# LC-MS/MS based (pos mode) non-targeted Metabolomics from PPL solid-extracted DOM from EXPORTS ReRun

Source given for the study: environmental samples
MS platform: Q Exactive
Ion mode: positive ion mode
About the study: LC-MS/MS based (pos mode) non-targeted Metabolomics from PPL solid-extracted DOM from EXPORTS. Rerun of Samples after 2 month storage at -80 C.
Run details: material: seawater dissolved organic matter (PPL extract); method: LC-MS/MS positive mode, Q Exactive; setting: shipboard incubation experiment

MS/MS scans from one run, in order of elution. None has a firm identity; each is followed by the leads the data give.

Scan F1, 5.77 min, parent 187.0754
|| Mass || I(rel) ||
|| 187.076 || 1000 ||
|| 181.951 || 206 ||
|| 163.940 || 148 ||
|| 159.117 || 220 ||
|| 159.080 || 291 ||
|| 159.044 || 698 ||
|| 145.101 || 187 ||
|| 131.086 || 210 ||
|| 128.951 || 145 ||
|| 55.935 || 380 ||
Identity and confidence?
The ion is C12H11O2+.

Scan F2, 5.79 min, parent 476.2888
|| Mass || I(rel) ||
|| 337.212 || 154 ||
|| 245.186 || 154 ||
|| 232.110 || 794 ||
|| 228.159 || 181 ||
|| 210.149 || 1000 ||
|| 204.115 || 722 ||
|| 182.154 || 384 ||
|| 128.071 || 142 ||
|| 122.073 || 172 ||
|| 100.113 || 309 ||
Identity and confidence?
By mass alone: 128.071 C6H10NO2+, 100.113 C6H14N+.

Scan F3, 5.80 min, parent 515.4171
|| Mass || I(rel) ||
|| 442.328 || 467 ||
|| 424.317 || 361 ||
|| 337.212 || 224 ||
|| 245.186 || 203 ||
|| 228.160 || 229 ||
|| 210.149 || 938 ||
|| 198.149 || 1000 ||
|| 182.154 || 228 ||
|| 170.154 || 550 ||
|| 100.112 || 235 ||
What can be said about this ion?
By mass alone: 170.154 C10H20NO+, 100.112 C6H14N+. Candidate ion formulas, none certain: C27H55N4O5+, score 0.10.

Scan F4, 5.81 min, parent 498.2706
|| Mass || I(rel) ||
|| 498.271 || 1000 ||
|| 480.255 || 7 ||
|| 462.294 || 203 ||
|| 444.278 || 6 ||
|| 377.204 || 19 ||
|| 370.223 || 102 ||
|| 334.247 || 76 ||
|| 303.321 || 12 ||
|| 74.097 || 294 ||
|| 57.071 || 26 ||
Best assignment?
Mass differences fit HCl to 462.294. By mass alone: 74.097 C4H12N+.

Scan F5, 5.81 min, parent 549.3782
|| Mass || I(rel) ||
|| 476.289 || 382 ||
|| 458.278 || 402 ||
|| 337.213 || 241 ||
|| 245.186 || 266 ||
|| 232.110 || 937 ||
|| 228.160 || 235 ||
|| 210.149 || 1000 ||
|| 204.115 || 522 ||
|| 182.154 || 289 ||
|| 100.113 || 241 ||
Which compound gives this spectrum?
By mass alone: 100.113 C6H14N+.

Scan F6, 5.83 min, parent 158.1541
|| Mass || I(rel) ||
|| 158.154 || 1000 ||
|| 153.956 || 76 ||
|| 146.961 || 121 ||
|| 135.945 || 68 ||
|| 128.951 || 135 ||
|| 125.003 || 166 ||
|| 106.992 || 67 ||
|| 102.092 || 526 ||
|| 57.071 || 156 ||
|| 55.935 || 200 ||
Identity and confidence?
Ion C9H20NO+, likely [M+H]+ of C9H19NO; structure open.

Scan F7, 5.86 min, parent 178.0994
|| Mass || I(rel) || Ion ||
|| 178.099 || 1000 || precursor ||
|| 125.096 || 329 ||  ||
|| 107.086 || 130 ||  ||
|| 100.112 || 145 || C6H14N+ (loss of C2H3ClO) ||
|| 100.076 || 123 || C5H10NO+ (loss of C3H7Cl) ||
|| 97.102 || 861 || C7H13+ (loss of CH4ClNO) ||
|| 86.061 || 190 || C4H8NO+ (loss of C4H9Cl) ||
|| 83.086 || 879 || C6H11+ (loss of C2H6ClNO) ||
|| 57.071 || 315 || C4H9+ ||
|| 55.055 || 624 || C4H7+ ||
Annotation?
Ion C8H17ClNO+, likely [M+H]+ of C8H16ClNO; structure open.
Candidates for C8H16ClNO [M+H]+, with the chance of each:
8-chlorooctanamide, NC(=O)CCCCCCCCl, p=34%
3-chlorooctanamide, CCCCCC(Cl)CC(N)=O, p=6%
not listed, p=60%

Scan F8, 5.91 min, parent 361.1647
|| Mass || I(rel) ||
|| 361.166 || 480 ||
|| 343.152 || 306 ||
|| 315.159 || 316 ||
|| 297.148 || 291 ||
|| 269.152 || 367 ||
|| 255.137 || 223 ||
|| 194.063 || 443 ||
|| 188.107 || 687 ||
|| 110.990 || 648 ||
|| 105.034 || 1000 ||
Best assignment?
Mass differences fit CH2O2 to 315.159.

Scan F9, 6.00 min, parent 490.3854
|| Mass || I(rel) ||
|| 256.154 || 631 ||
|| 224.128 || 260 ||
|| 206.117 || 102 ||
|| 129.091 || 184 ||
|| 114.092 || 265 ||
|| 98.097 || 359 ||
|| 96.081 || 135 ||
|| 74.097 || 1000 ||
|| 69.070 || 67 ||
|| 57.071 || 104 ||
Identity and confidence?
By mass alone: 114.092 C6H12NO+, 98.097 C6H12N+, 96.081 C6H10N+, 74.097 C4H12N+, 69.070 C5H9+. Candidate ion formulas, none certain: C25H52N3O6+, score 0.09.

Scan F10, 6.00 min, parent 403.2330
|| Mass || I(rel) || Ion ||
|| 339.159 || 69 ||  ||
|| 217.810 || 175 ||  ||
|| 165.091 || 192 || C10H13O2+ ||
|| 147.080 || 81 || C10H11O+ ||
|| 133.086 || 129 || C6H13O3+ ||
|| 121.065 || 1000 || C8H9O+ ||
|| 93.070 || 273 || C7H9+ ||
|| 91.055 || 94 || C7H7+ ||
|| 89.060 || 556 || C4H9O2+ ||
|| 74.097 || 270 ||  ||
Annotation?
Tentatively OCCOCCOCCOCCOCCOCCOCCOc1ccccc1 (C20H34O8, [M+H]+).
Candidates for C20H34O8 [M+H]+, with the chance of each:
OCCOCCOCCOCCOCCOCCOCCOc1ccccc1, p=69%
not listed, p=31%

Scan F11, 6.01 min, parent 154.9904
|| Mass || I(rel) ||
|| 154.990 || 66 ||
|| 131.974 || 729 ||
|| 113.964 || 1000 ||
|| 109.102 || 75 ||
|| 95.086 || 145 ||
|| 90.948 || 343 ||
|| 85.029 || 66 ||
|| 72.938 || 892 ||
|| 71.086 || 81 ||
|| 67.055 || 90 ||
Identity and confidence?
Reads as inorganic or metal-containing ion.

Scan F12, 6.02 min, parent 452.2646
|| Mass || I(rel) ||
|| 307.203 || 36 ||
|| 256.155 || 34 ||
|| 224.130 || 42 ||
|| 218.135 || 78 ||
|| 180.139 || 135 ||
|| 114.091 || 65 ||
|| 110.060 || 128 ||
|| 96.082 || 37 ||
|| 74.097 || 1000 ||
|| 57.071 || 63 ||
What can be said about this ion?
By mass alone: 114.091 C6H12NO+, 110.060 C6H8NO+, 74.097 C4H12N+.

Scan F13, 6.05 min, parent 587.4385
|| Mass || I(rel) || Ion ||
|| 514.349 || 370 || C26H48N3O7+ (loss of C4H11N) ||
|| 256.155 || 249 || C13H22NO4+ ||
|| 228.159 || 206 || C12H22NO3+ ||
|| 224.128 || 284 || C12H18NO3+ ||
|| 210.149 || 1000 || C12H20NO2+ ||
|| 182.154 || 273 || C11H20NO+ ||
|| 129.091 || 287 || C7H13O2+ ||
|| 114.092 || 460 || C6H12NO+ ||
|| 100.113 || 272 || C6H14N+ ||
|| 96.081 || 288 || C6H10N+ ||
Annotation?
Ion C30H59N4O7+, likely [M+NH4]+ of C30H55N3O7; structure open.

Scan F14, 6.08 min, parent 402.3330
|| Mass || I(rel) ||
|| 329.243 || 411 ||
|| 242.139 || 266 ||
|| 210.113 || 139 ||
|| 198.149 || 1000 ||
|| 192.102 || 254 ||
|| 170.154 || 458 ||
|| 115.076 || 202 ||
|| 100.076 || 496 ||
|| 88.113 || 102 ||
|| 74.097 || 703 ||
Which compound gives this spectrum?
By mass alone: 170.154 C10H20NO+, 115.076 C6H11O2+, 100.076 C5H10NO+, 74.097 C4H12N+.

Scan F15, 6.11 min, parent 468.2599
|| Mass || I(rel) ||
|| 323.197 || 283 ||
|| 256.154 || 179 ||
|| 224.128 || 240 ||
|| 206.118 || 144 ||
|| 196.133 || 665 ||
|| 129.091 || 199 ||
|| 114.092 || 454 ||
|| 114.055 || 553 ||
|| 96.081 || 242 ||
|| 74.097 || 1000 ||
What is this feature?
By mass alone: 129.091 C7H13O2+, 114.092 C6H12NO+, 114.055 C5H8NO2+, 96.081 C6H10N+, 74.097 C4H12N+.

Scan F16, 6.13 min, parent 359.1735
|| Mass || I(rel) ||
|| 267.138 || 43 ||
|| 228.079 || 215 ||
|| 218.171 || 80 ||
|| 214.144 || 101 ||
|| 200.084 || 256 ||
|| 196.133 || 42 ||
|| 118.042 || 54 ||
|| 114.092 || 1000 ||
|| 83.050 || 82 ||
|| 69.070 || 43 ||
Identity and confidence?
By mass alone: 114.092 C6H12NO+, 83.050 C5H7O+.

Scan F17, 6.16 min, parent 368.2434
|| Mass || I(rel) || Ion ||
|| 277.143 || 16 ||  ||
|| 198.170 || 17 ||  ||
|| 198.149 || 318 || C11H20NO2+ ||
|| 171.149 || 25 ||  ||
|| 170.154 || 223 || C10H20NO+ ||
|| 154.123 || 41 || C9H16NO+ ||
|| 88.112 || 28 ||  ||
|| 74.097 || 1000 || C4H12N+ ||
|| 71.086 || 17 ||  ||
|| 57.071 || 72 || C4H9+ ||
Best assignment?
Best ion formula, uncertain: C20H34NO5+.

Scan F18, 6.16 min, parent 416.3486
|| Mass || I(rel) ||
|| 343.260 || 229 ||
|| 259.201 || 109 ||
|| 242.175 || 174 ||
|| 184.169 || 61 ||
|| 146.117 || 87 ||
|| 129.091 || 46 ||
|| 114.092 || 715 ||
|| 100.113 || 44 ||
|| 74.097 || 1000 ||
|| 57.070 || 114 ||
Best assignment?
Candidate ion formulas, none certain: C22H46N3O4+, score 0.70. The first would be C22H45N3O4 as [M+H]+. Under C22H46N3O4+: fragments: 343.260 C18H35N2O4+, 259.201 C13H27N2O3+, 242.175 C13H24NO3+, 146.117 C7H16NO2+, 129.091 C7H13O2+, 114.092 C6H12NO+, 100.113 C6H14N+, 74.097 C4H12N+, 57.070 C4H9+.

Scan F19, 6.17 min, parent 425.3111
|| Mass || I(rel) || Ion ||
|| 218.052 || 39 ||  ||
|| 218.027 || 18 ||  ||
|| 175.134 || 19 ||  ||
|| 117.091 || 138 || C6H13O2+ ||
|| 100.113 || 29 ||  ||
|| 75.100 || 28 ||  ||
|| 74.097 || 173 ||  ||
|| 59.050 || 1000 || C3H7O+ ||
|| 57.071 || 17 ||  ||
|| 57.034 || 75 || C3H5O+ ||
What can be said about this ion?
[M+H]+ of C21H44O8; a weak lead is CC(O)COCC(C)OCC(C)OCC(C)OCC(C)OCC(C)OCC(C)O or something close to it.
Candidates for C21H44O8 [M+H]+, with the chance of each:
PPG (7), CC(O)COC(C)COC(C)COC(C)COC(C)COC(C)COC(C)CO, p=30%
CC(O)COCC(C)OCC(C)OCC(C)OCC(C)OCC(C)OCC(C)O, p=4%
not listed, p=66%

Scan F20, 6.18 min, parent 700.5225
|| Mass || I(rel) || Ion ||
|| 627.425 || 153 ||  ||
|| 369.237 || 165 ||  ||
|| 337.212 || 149 || C16H27N5O3+• ||
|| 242.175 || 146 || C13H24NO3+ ||
|| 210.149 || 1000 || C12H20NO2+ ||
|| 209.165 || 109 || C12H21N2O+ ||
|| 182.154 || 240 || C11H20NO+ ||
|| 128.071 || 113 || C6H10NO2+ ||
|| 100.113 || 215 || C6H14N+ ||
|| 74.097 || 146 || C4H12N+ ||
Annotation?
Best ion formula, uncertain: C36H70N5O8+. This scan alone may not settle the call.

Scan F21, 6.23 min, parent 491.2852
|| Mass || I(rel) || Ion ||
|| 165.091 || 222 || C10H13O2+ ||
|| 147.081 || 77 || C10H11O+ ||
|| 133.086 || 198 || C6H13O3+ ||
|| 121.065 || 1000 || C8H9O+ ||
|| 95.049 || 75 || C6H7O+ ||
|| 93.070 || 238 || C7H9+ ||
|| 91.055 || 91 || C7H7+ ||
|| 89.060 || 651 || C4H9O2+ ||
|| 87.045 || 71 || C4H7O2+ ||
|| 74.097 || 280 ||  ||
Which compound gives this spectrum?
Likely OCCOCCOCCOCCOCCOCCOCCOCCOCCOc1ccccc1 (C24H42O10, [M+H]+).
Candidates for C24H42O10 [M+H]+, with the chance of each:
OCCOCCOCCOCCOCCOCCOCCOCCOCCOc1ccccc1, p=73%
not listed, p=27%

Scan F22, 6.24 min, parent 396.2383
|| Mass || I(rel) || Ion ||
|| 309.181 || 377 ||  ||
|| 281.186 || 197 ||  ||
|| 199.144 || 234 ||  ||
|| 198.149 || 1000 || C11H20NO2+ ||
|| 182.118 || 589 || C10H16NO2+ ||
|| 170.154 || 837 || C10H20NO+ ||
|| 100.040 || 606 || C4H6NO2+ ||
|| 88.113 || 194 || C5H14N+ ||
|| 83.086 || 261 || C6H11+ ||
|| 74.097 || 445 || C4H12N+ ||
Identity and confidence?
Best ion formula, uncertain: C21H34NO6+. This ion alone may not settle the call.

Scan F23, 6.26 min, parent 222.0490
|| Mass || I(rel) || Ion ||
|| 222.049 || 1000 || precursor ||
|| 142.123 || 125 || C8H16NO+ (loss of HBr) ||
|| 125.096 || 286 ||  ||
|| 107.086 || 100 || C8H11+ ||
|| 100.113 || 103 || C6H14N+ ||
|| 97.102 || 599 || C7H13+ ||
|| 86.061 || 122 || C4H8NO+ ||
|| 83.086 || 570 || C6H11+ ||
|| 57.071 || 197 || C4H9+ ||
|| 55.055 || 484 || C4H7+ ||
What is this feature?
Best ion formula, uncertain: C8H17BrNO+.
Candidates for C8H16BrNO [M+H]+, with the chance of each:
CCCCCC(Br)CC(N)=O (in silico), p=6%
8-bromooctanamide, NC(=O)CCCCCCCBr, p=4%
not listed, p=90%

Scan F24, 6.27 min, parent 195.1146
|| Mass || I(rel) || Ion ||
|| 195.115 || 1000 || precursor ||
|| 177.104 || 44 ||  ||
|| 153.068 || 67 || C5H14O3P+ (loss of C3H6) ||
|| 139.052 || 150 || C4H12O3P+ (loss of C4H8) ||
|| 137.037 || 43 || C4H10O3P+ (loss of C4H10) ||
|| 125.036 || 152 || C3H10O3P+ (loss of C5H10) ||
|| 121.042 || 54 ||  ||
|| 71.086 || 33 || C5H11+ ||
|| 69.071 || 83 || C5H9+ ||
|| 57.071 || 42 || C4H9+ ||
Annotation?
[M+H]+ of C8H19O3P; a weak lead is Octylphosphonic acid, CCCCCCCCP(=O)(O)O or something close to it.
Candidates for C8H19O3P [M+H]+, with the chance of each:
Octylphosphonic acid, CCCCCCCCP(=O)(O)O, p=28%
not listed, p=72%

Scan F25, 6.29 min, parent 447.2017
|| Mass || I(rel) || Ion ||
|| 447.206 || 134 || precursor ||
|| 219.098 || 370 ||  ||
|| 161.095 || 151 ||  ||
|| 147.080 || 120 || C10H11O+ ||
|| 133.101 || 126 || C10H13+ ||
|| 119.085 || 129 || C9H11+ ||
|| 109.065 || 119 || C7H9O+ ||
|| 75.100 || 136 ||  ||
|| 74.097 || 1000 ||  ||
|| 57.071 || 176 || C4H9+ ||
Identity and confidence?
Best ion formula, uncertain: C24H31O8+.

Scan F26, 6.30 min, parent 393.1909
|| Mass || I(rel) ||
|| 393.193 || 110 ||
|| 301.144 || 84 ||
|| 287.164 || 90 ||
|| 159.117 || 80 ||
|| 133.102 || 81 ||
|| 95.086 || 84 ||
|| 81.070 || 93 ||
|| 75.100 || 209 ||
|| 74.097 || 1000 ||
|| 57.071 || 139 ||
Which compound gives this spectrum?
Best ion formula, uncertain: C21H29O7+. This scan alone may not settle the call. Some main peaks are unassigned, so the spectrum may be mixed.

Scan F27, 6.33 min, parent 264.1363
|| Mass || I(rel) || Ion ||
|| 264.136 || 59 || precursor ||
|| 232.110 || 709 || C11H19ClNO2+ (loss of CH4O) ||
|| 204.115 || 1000 || C10H19ClNO+ (loss of C2H4O2) ||
|| 186.105 || 39 ||  ||
|| 122.073 || 239 || C5H13ClN+ ||
|| 115.076 || 58 || C6H11O2+ ||
|| 111.044 || 127 || C6H7O2+ ||
|| 105.047 || 82 || C5H10Cl+ ||
|| 83.050 || 41 || C5H7O+ ||
|| 69.071 || 233 || C5H9+ ||
Which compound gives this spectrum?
Best ion formula, uncertain: C12H23ClNO3+.

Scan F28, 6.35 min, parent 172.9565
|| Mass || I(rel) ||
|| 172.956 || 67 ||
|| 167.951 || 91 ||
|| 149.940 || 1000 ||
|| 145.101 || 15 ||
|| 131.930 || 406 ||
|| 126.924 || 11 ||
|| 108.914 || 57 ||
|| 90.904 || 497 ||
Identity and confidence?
Reads as inorganic or metal-containing ion.

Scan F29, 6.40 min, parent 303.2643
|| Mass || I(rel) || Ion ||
|| 257.153 || 12 ||  ||
|| 230.175 || 81 || C12H24NO3+ (loss of C4H11N) ||
|| 198.149 || 393 ||  ||
|| 170.154 || 168 || C10H20NO+ ||
|| 111.044 || 16 ||  ||
|| 88.113 || 58 || C5H14N+ ||
|| 85.065 || 13 ||  ||
|| 74.097 || 1000 || C4H12N+ ||
|| 71.086 || 12 ||  ||
|| 57.071 || 106 || C4H9+ ||
Which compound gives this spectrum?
Best ion formula, uncertain: C16H35N2O3+. This ion alone may not settle the call.

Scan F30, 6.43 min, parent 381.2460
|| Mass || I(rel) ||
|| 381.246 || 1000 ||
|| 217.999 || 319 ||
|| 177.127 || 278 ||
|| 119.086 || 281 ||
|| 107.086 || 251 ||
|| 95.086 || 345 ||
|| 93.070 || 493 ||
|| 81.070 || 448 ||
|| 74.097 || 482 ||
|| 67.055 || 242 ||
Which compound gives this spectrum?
By mass alone: 119.086 C9H11+, 107.086 C8H11+, 95.086 C7H11+, 93.070 C7H9+, 81.070 C6H9+, 74.097 C4H12N+.

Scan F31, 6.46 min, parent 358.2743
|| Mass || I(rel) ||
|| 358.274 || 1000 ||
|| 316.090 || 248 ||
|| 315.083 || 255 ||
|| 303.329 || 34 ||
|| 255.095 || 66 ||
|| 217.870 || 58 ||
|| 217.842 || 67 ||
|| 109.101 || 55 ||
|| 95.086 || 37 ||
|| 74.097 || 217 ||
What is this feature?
The ion is C23H36NO2+. This scan alone may not settle the call.

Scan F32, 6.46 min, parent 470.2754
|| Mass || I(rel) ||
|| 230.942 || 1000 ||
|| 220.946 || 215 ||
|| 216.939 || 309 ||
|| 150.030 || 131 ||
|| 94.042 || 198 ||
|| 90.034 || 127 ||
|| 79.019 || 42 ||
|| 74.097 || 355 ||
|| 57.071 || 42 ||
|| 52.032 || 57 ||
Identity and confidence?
By mass alone: 150.030 C6H4N3O2+, 90.034 C6H4N+, 74.097 C4H12N+.

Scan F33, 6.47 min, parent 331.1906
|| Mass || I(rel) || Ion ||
|| 331.192 || 340 || precursor ||
|| 313.179 || 1000 ||  ||
|| 285.184 || 346 ||  ||
|| 285.148 || 214 ||  ||
|| 267.174 || 176 ||  ||
|| 225.127 || 187 ||  ||
|| 199.148 || 206 || C15H19+ ||
|| 171.117 || 200 || C13H15+ ||
|| 157.101 || 280 || C12H13+ ||
|| 107.086 || 210 || C8H11+ ||
What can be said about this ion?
The ion is C20H27O4+.

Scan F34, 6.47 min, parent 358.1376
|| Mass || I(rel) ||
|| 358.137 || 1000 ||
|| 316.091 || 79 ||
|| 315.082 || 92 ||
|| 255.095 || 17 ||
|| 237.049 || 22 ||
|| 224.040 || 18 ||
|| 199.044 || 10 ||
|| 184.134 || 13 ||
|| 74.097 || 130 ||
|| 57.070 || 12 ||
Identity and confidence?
Ion C22H20N3S+, likely [M+H]+ of C22H19N3S; structure open.
